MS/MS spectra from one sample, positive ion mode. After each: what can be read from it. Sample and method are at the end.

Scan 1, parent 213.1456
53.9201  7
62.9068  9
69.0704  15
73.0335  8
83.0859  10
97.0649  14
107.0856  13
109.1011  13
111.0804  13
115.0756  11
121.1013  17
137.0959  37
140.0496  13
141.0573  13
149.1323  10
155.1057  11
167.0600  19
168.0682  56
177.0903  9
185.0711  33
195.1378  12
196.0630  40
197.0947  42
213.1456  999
Low-mass fragments fit 137.0959 C9H13O+. Retention 2291 s.

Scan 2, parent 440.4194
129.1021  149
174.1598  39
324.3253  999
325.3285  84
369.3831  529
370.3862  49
Candidate ion formulas, none certain: C26H54N3O2+ (84% of fragment height). If right, neutral C26H53N3O2, [M+H]+. Under C26H54N3O2+: fragment formulas: 369.3831 C23H49N2O+, 324.3253 C21H42NO+, 129.1021 C6H13N2O+. Retention 2326 s.

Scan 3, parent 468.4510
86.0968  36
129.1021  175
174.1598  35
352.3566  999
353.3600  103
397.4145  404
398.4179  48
Candidate ion formulas, none certain: C28H58N3O2+ (83% of fragment height). If right, neutral C28H57N3O2, [M+H]+. Under C28H58N3O2+: main product ions: 397.4145 C25H53N2O+, 352.3566 C23H46NO+, 129.1021 C6H13N2O+. Retention 2263 s.

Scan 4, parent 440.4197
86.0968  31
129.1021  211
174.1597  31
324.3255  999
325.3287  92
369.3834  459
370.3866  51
Candidate ion formulas, none certain: C26H54N3O2+ (84% of fragment height). If right, neutral C26H53N3O2, [M+H]+. Under C26H54N3O2+: peaks explained: 369.3834 C23H49N2O+, 324.3255 C21H42NO+, 129.1021 C6H13N2O+. Retention 2250 s.

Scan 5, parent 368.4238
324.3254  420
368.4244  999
Best ion formula, uncertain: C25H54N+. This scan alone may not settle the call. Retention 2319 s.

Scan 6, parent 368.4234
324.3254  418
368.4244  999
Best ion formula, uncertain: C25H54N+. This scan alone may not settle the call. Retention 2313 s.

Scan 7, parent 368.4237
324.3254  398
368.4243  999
Best ion formula, uncertain: C25H54N+. This scan alone may not settle the call. Retention 2315 s.

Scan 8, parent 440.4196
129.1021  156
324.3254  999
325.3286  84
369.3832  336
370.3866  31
Candidate ion formulas, none certain: C26H54N3O2+ (84% of fragment height). If right, neutral C26H53N3O2, [M+H]+. Under C26H54N3O2+: main product ions: 369.3832 C23H49N2O+, 324.3254 C21H42NO+, 129.1021 C6H13N2O+. Retention 2289 s.

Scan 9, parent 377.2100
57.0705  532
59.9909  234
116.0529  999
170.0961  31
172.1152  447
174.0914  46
Best ion formula, uncertain: C18H37N2S3+. Retention 2304 s.
Peak formulas, by exact mass: m/z 172.1152 C9H18NS+; m/z 116.0529 C5H10NS+; m/z 59.9909 CH2NS+; m/z 57.0705 C4H9+
Chance of each structure for C18H36N2S3 [M+H]+: 30% dibutylcarbamothioyl N,N-dibutylcarbamodithioate, CCCCN(CCCC)C(=S)SC(=S)N(CCCC)CCCC; 13% CC(C)CN(CC(C)C)C(=S)SC(=S)N(CC(C)C)CC(C)C; 57% something else

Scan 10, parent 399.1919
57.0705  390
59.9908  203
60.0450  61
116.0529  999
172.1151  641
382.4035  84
Best ion formula, uncertain: C18H36N2NaS3+. Retention 2304 s.
Peak formulas, by exact mass: m/z 172.1151 C9H18NS+; m/z 116.0529 C5H10NS+; m/z 59.9908 CH2NS+; m/z 57.0705 C4H9+
Chance of each structure for C18H36N2S3 [M+Na]+: 30% dibutylcarbamothioyl N,N-dibutylcarbamodithioate, CCCCN(CCCC)C(=S)SC(=S)N(CCCC)CCCC; 70% something else

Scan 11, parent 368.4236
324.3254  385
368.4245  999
Best ion formula, uncertain: C25H54N+. This scan alone may not settle the call. Retention 2316 s.

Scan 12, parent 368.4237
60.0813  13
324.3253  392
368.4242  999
Best ion formula, uncertain: C25H54N+. Retention 2322 s.

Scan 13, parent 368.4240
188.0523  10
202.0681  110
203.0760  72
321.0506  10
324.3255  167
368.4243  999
Best ion formula, uncertain: C25H54N+. This scan alone may not settle the call. Retention 2260 s.

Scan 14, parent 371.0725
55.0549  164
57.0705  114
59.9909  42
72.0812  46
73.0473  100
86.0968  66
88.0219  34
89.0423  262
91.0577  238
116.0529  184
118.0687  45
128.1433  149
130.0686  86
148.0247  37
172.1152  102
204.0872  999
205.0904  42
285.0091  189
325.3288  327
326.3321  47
Low-mass fragments fit 128.1433 C8H18N+, 86.0968 C5H12N+. Retention 2282 s.

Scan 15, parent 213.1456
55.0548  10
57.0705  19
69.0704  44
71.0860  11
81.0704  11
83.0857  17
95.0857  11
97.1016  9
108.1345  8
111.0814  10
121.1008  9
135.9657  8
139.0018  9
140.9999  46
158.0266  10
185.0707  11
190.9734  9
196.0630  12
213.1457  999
Low-mass fragments fit 71.0860 C5H11+. Retention 2248 s.

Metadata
Run type: blank
Method: carboxylic derivatization
Title: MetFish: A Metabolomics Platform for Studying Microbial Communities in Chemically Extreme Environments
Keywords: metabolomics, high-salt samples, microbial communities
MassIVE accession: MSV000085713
